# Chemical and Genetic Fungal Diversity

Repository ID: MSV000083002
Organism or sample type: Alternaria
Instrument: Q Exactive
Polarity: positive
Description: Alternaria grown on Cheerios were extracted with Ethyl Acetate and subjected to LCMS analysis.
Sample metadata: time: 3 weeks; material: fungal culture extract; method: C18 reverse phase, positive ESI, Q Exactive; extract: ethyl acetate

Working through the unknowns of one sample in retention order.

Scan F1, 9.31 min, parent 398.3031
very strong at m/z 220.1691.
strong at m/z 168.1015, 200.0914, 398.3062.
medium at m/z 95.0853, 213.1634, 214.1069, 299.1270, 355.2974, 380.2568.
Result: Neutral losses: HNCO to 355.2974. Fragments with one fitting formula: 95.0853 C7H11+.

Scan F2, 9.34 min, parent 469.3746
very strong at m/z 424.3205 [C28H42NO2+ loss of C2H7N].
strong at m/z 220.1692 [C14H22NO+], 228.1227, 406.3096 [C28H40NO+ loss of C2H9NO].
medium at m/z 69.0699 [C5H9+], 71.0854 [C5H11+], 81.0698 [C6H9+], 210.1121, 234.1849 [C15H24NO+], 425.3242.
Result: Ion C30H49N2O2+, likely [M+H]+ of C30H48N2O2; structure open.

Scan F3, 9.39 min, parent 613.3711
very strong at m/z 60.0445, 81.0697 [C6H9+], 95.0853 [C7H11+], 471.2887, 507.3094 [C32H43O5+], 531.3097 [C34H43O5+ loss of C2H10O3], 539.3354 [C33H47O6+ loss of C3H6O2], 581.3453 [C35H49O7+ loss of CH4O].
strong at m/z 67.0542 [C5H7+], 69.0698 [C5H9+].
Result: Ion C36H53O8+, likely [M+H]+ of C36H52O8; structure open. Class: Macrolides and analogues.
Ranked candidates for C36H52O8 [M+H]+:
  Nemadectin, CC1=CCC2CC(CC3(CC(O)C(C)C(C(C)=CC(C)C)O3)O2)OC(=O)C2C=C(C)C(O)C3OCC(=CC=CC(C)C1)C23O (0.49)
  CC1=CCC2CC(CC3(O2)OC(C(C)=CC(C)C)C(C)CC3O)OC(=O)C2C=C(C)C(O)C3OCC(=CC=CC(C)C1)C23O (0.07)
  CC1=CCC2CC(CC3(CC(O)C(C)C(C(C)=CC(C)C)O3)O2)OC(=O)C2C=C(C)C(O)C3COC(=CC=CC(C)C1)C23O (0.06)
  something else (0.38)

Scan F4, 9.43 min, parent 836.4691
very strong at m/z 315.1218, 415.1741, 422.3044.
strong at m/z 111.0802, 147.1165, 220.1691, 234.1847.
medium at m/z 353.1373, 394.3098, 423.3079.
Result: Fragments with one fitting formula: 147.1165 C11H15+, 111.0802 C7H11O+.

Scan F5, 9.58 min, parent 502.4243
very strong at m/z 69.0698 [C5H9+], 269.1893 [C19H25O+], 365.3190, 461.2846.
strong at m/z 83.0853 [C6H11+], 393.3140.
medium at m/z 57.0701 [C4H9+], 125.1320 [C9H17+], 133.1007 [C10H13+], 407.3278.
Result: Tentative composition C32H56NO3+.

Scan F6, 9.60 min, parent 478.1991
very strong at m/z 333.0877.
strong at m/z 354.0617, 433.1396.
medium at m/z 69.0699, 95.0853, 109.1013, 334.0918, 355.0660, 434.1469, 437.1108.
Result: Fragments with one fitting formula: 109.1013 C8H13+, 95.0853 C7H11+, 69.0699 C5H9+.

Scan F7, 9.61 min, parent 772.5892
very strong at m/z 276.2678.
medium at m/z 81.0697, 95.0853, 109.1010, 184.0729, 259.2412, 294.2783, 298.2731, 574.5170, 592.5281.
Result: Neutral losses: C6H12O6 to 592.5281. Fragments with one fitting formula: 109.1010 C8H13+, 95.0853 C7H11+, 81.0697 C6H9+.

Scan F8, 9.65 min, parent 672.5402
very strong at m/z 109.1010 [C8H13+], 229.1429 [C12H21O4+], 313.2729 [C19H37O3+], 467.3723 [C28H51O5+], 523.3983.
strong at m/z 57.0700 [C4H9+], 67.0542 [C5H7+], 71.0855 [C5H11+], 95.0854 [C7H11+], 171.1375 [C10H19O2+].
Result: Tentative composition C38H74NO8+.

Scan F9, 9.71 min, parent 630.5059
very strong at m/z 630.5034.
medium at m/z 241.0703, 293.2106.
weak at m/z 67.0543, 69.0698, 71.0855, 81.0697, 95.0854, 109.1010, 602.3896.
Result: Fragments with one fitting formula: 109.1010 C8H13+, 95.0854 C7H11+, 81.0697 C6H9+, 71.0855 C5H11+, 69.0698 C5H9+, 67.0543 C5H7+. Tentative formulas, best first: C37H69NNaO5+ (score 0.18, explains 91%).

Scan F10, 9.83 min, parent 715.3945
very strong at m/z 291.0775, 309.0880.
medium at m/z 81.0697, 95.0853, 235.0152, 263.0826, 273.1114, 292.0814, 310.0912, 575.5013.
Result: Fragments with one fitting formula: 95.0853 C7H11+, 81.0697 C6H9+.

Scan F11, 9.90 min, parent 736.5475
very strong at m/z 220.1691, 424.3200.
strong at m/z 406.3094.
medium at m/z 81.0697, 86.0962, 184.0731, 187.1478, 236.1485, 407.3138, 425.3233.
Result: Fragments with one fitting formula: 86.0962 C5H12N+, 81.0697 C6H9+.

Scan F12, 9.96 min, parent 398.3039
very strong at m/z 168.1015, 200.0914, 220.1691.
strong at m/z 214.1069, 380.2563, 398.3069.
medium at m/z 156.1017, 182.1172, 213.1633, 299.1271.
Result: Fragments with one fitting formula: 156.1017 C8H14NO2+.

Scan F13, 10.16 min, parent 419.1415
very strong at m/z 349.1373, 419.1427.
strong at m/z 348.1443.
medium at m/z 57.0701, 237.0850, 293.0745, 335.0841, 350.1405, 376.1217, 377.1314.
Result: Neutral losses: C2H2O to 377.1314. Fragments with one fitting formula: 57.0701 C4H9+. Tentative formulas, best first: C18H24N2NaO8+ (score 0.24, explains 82%).

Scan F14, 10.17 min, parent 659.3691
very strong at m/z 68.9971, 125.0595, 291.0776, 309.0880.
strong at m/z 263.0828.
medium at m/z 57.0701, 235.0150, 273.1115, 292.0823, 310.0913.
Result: Fragments with one fitting formula: 125.0595 C7H9O2+, 57.0701 C4H9+.

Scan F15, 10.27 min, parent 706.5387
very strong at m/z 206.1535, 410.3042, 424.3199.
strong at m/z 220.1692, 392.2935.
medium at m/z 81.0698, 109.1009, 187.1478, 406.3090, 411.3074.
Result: Fragments with one fitting formula: 109.1009 C8H13+, 81.0698 C6H9+.

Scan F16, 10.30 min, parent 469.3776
very strong at m/z 220.1692 [C14H22NO+], 424.3203 [C28H42NO2+ loss of C2H7N], 427.1405.
strong at m/z 406.3091 [C28H40NO+ loss of C2H9NO].
medium at m/z 81.0696 [C6H9+], 234.1847 [C15H24NO+], 368.3511, 425.3256, 428.1436, 438.2978.
Result: Ion C30H49N2O2+, likely [M+H]+ of C30H48N2O2; structure open.

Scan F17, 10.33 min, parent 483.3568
very strong at m/z 438.2989 [C28H40NO3+ loss of C2H7N].
strong at m/z 439.3018.
medium at m/z 59.0606 [C2H7N2+], 234.1837.
weak at m/z 74.0963, 119.0856, 123.1165.
Result: Tentative composition C30H47N2O3+.
Ranked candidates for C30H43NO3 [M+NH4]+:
  C=C1CCCC2(C)CC3OC(=O)C(CNC(Cc4ccccc4)C4CCOC(C)(C)C4)C3CC12 (0.10)
  something else (0.90)

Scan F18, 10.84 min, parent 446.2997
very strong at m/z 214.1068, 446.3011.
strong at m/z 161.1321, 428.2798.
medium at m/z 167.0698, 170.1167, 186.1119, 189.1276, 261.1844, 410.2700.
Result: Tentative composition C28H41NNaO2+. Another ion of the same compound would help confirm this.

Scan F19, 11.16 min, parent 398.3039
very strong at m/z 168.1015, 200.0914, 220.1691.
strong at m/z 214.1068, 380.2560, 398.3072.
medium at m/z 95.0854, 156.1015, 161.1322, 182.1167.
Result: Fragments with one fitting formula: 161.1322 C12H17+, 156.1015 C8H14NO2+, 95.0854 C7H11+.

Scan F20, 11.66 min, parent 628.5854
very strong at m/z 60.0445 [C2H6NO+], 282.2786 [C18H36NO+], 610.5746 [C38H76NO4+ loss of H2O].
strong at m/z 264.2680 [C18H34N+], 300.2890 [C18H38NO2+].
medium at m/z 86.0599 [C4H8NO+], 265.2507, 310.3093 [C20H40NO+], 592.5642 [C38H74NO3+ loss of 2 H2O], 611.5814.
Result: A weak lead: Cer 38:0;O4, C38H77NO5, [M+H]+.

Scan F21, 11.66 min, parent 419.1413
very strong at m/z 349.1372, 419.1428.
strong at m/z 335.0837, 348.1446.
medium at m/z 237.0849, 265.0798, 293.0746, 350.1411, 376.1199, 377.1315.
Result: Neutral losses: C2H2O to 377.1315. Tentative formulas, best first: C18H24N2NaO8+ (score 0.23, explains 87%).

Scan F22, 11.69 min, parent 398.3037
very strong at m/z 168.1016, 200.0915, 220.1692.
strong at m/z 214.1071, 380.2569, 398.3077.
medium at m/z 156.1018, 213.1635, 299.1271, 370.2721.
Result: Neutral losses: C2H4 to 370.2721. Fragments with one fitting formula: 156.1018 C8H14NO2+.

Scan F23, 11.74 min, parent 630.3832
very strong at m/z 630.3817 [precursor].
medium at m/z 60.0445 [C2H6NO+], 282.2777 [C18H36NO+], 283.2819, 602.3896 [C30H53N5NaO6+ loss of CO], 611.5764.
weak at m/z 194.1178 [C11H16NO2+], 264.2683 [C18H34N+], 265.2728, 324.1886.
Result: Ion C31H53N5NaO7+, likely [M+Na]+ of C31H53N5O7; structure open. Class: Peptidomimetics. Another ion of the same compound would help confirm this.

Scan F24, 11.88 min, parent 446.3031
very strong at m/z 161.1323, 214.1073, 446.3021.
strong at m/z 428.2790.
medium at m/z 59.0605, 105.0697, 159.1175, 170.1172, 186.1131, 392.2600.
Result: Tentative composition C28H41NNaO2+. Another ion of the same compound would help confirm this.

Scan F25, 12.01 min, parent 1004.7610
very strong at m/z 306.2783 [C20H36NO+].
strong at m/z 307.2817, 308.2936 [C20H38NO+], 601.5168 [C39H69O4+].
medium at m/z 81.0698 [C6H9+], 95.0853 [C7H11+], 109.1010 [C8H13+], 120.9658, 599.5016 [C39H67O4+], 600.5044.
Result: Ion C59H107NO9P+, likely [M+H]+ of C59H106NO9P; structure open. This scan alone may not settle the call.
Ranked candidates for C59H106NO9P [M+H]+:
  CCCCCC=CCC=CCCCCCCCC(=O)NCCOP(=O)(O)OCC(COC(=O)CCCCCCCC=CCCCCCCCC)OC(=O)CCCCCCCC=CCC=CCCCCC (0.22)
  something else (0.78)

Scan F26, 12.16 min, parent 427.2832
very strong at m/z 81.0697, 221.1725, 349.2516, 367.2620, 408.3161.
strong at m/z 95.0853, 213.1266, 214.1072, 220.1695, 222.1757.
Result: Neutral losses: C2H4O2 to 367.2620. Fragments with one fitting formula: 95.0853 C7H11+, 81.0697 C6H9+.

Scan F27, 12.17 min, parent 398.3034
very strong at m/z 220.1692 [C14H22NO+].
strong at m/z 398.3069 [precursor].
medium at m/z 81.0699 [C6H9+], 95.0853 [C7H11+], 119.0856 [C9H11+], 200.0915, 221.1727, 299.1268, 354.3152 [C25H40N+ loss of CO2], 355.2971.
Result: Ion C26H40NO2+, likely [M+H]+ of C26H39NO2; structure open.

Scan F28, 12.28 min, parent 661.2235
very strong at m/z 661.2239 [precursor].
strong at m/z 573.2078 [C31H34NaO9+ loss of C3H4O3].
medium at m/z 513.1866 [C29H30NaO7+], 545.2145.
weak at m/z 402.1056, 485.1942, 514.1865, 541.1830, 601.2047, 633.2275 [C33H38NaO11+ loss of CO].
Result: Tentatively CC(=O)OC1(C)C(=O)C2=COC3(C=C2C(=C2C(=O)C(C)(OC(C)=O)C(=O)C4=COC5(CCCC(C)O5)CC42)C1=O)CCCC(C)O3 (C34H38O12, [M+Na]+).
Ranked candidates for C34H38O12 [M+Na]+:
  CC(=O)OC1(C)C(=O)C2=COC3(C=C2C(=C2C(=O)C(C)(OC(C)=O)C(=O)C4=COC5(CCCC(C)O5)CC42)C1=O)CCCC(C)O3 (0.69)
  something else (0.31)

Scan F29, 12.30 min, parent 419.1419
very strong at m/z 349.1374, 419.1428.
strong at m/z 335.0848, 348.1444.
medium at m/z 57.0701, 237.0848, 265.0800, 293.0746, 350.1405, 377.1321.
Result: Neutral losses: C2H2O to 377.1321. Fragments with one fitting formula: 57.0701 C4H9+.

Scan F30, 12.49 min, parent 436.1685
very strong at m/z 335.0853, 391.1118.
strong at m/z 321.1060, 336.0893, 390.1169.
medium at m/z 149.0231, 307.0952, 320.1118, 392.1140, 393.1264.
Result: Neutral losses: C2H7N to 391.1118. Tentative formulas, best first: C24H26N3O3S+ (score 0.20, explains 77%).
